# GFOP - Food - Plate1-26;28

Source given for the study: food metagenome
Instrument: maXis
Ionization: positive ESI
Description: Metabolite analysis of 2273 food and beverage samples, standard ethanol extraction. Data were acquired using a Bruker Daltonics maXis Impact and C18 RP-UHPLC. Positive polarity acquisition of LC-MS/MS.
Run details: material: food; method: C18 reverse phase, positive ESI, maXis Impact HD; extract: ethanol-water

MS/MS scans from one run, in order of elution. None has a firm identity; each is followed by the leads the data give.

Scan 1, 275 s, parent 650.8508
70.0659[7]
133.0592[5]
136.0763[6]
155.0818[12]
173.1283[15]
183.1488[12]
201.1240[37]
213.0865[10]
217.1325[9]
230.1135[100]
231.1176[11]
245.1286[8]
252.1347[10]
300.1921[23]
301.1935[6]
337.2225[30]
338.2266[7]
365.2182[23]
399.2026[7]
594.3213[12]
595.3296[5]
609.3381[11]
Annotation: Small ions: 155.0818 C7H11N2O2+, 136.0763 C8H10NO+.

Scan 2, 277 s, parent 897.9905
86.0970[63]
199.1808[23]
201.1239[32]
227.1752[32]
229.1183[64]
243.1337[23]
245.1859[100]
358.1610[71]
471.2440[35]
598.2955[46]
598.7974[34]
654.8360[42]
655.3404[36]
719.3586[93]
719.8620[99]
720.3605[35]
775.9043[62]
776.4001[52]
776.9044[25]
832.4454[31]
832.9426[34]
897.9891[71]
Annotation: Small ions: 86.0970 C5H12N+.

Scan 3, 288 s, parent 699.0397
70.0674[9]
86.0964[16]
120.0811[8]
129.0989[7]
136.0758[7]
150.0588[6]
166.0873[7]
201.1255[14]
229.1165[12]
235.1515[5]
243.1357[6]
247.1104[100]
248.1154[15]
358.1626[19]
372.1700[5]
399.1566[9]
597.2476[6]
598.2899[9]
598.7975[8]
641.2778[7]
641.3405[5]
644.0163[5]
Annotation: Small ions: 136.0758 C8H10NO+, 120.0811 C8H10N+, 86.0964 C5H12N+.

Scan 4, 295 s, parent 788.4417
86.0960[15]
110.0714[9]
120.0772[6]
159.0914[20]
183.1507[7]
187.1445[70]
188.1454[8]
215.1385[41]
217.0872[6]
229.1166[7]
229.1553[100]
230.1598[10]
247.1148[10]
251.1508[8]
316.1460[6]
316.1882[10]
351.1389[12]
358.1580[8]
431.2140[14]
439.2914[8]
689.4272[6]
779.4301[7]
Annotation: Small ions: 159.0914 C10H11N2+, 110.0714 C5H8N3+, 86.0960 C5H12N+.

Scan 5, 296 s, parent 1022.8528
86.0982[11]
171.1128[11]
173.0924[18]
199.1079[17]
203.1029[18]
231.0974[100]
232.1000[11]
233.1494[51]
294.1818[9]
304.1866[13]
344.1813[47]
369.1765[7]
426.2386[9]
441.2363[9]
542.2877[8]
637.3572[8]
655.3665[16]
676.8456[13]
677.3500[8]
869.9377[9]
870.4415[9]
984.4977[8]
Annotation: Small ions: 171.1128 C8H15N2O2+.

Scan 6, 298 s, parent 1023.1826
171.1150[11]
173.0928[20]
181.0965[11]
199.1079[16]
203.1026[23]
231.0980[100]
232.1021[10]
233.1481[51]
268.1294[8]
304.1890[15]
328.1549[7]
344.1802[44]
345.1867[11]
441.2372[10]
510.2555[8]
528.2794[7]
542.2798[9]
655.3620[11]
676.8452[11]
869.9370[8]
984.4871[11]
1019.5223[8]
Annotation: Unknown.

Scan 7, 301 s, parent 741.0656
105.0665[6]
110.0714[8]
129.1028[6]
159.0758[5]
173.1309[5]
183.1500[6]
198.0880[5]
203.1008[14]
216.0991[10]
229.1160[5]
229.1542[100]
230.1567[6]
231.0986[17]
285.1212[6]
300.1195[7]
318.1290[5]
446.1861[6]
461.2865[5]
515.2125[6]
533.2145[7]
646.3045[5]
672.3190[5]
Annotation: Small ions: 159.0758 C6H11N2O3+, 129.1028 C6H13N2O+, 110.0714 C5H8N3+.

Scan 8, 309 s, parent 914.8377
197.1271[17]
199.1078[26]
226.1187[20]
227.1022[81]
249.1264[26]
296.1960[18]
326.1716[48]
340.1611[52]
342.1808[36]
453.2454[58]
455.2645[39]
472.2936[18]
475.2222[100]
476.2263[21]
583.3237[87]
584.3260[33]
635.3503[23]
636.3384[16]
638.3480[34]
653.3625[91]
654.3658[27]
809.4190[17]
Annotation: Unassigned.

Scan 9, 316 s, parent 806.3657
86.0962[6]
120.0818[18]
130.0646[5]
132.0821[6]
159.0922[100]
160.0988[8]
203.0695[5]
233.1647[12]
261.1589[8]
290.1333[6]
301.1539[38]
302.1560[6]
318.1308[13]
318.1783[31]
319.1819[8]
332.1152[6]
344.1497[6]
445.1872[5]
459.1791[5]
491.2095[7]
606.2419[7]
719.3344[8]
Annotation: Small ions: 159.0922 C10H11N2+, 86.0962 C5H12N+.

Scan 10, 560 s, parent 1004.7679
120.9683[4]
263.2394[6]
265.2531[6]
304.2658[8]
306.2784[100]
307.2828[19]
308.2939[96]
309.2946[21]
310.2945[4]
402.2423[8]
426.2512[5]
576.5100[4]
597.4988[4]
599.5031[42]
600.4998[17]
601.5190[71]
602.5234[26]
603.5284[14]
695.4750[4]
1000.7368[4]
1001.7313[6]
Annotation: Likely formula C59H106NO9P ([M+H]+, ion C59H107NO9P+). Class: Glycerophospholipids.
Peak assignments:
  601.5190: C39H69O4+
  600.4998: C38H66NO4+
  599.5031: C39H67O4+
  308.2939: C20H38NO+
  306.2784: C20H36NO+
  265.2531: C18H33O+
Chance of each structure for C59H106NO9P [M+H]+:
  CCCCCC=CCC=CCCCCCCCC(=O)NCCOP(=O)(O)OCC(COC(=O)CCCCCCCC=CCCCCCCCC)OC(=O)CCCCCCCC=CCC=CCCCCC (0.30)
  not listed (0.70)

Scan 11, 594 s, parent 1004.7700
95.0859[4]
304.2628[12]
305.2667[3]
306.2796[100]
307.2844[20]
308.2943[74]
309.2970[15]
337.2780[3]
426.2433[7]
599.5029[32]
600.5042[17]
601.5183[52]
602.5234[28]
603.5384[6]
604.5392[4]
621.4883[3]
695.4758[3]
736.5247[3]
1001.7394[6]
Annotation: Likely formula C59H106NO9P ([M+H]+, ion C59H107NO9P+).
Peak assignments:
  601.5183: C39H69O4+
  599.5029: C39H67O4+
  426.2433: C29H32NO2+
  308.2943: C20H38NO+
  306.2796: C20H36NO+
  304.2628: C20H34NO+
  95.0859: C7H11+
Chance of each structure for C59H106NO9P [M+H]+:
  CCCCCC=CCC=CCCCCCCCC(=O)NCCOP(=O)(O)OCC(COC(=O)CCCCCCCC=CCCCCCCCC)OC(=O)CCCCCCCC=CCC=CCCCCC (0.30)
  not listed (0.70)

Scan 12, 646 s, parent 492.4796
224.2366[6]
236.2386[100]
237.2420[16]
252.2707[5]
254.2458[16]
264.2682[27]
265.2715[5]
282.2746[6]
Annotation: Tentative composition C32H62NO2+. This ion alone may not settle the call.

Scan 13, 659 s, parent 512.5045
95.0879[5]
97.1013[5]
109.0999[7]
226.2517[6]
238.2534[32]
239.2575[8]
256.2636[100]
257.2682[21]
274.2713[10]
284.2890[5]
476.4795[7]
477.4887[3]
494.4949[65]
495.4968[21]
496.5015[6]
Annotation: Tentatively the lipid Cer 32:0;O2 (C32H65NO3, [M+H]+). This scan alone may not settle the call.
Peak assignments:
  494.4949: C32H64NO2+ (H2O lost)
  256.2636: C16H34NO+
  238.2534: C16H32N+
  97.1013: C7H13+

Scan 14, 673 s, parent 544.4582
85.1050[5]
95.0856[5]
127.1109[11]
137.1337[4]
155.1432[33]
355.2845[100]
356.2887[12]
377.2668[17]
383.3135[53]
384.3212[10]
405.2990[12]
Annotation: Likely formula C31H58O6 ([M+NH4]+, ion C31H62NO6+). This scan alone may not settle the call.
Peak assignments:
  355.2845: C21H39O4+
  155.1432: C10H19O+
  127.1109: C8H15O+
  95.0856: C7H11+

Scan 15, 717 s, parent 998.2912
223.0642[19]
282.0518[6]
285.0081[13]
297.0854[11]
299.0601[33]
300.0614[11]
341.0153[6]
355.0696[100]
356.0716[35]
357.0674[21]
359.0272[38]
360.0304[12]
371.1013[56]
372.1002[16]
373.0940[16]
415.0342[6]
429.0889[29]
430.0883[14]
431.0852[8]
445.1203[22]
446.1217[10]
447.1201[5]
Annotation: Reads as siloxane background ion.

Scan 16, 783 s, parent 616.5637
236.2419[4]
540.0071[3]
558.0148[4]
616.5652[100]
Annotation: Tentative composition C40H74NO3+. This scan alone may not settle the call.
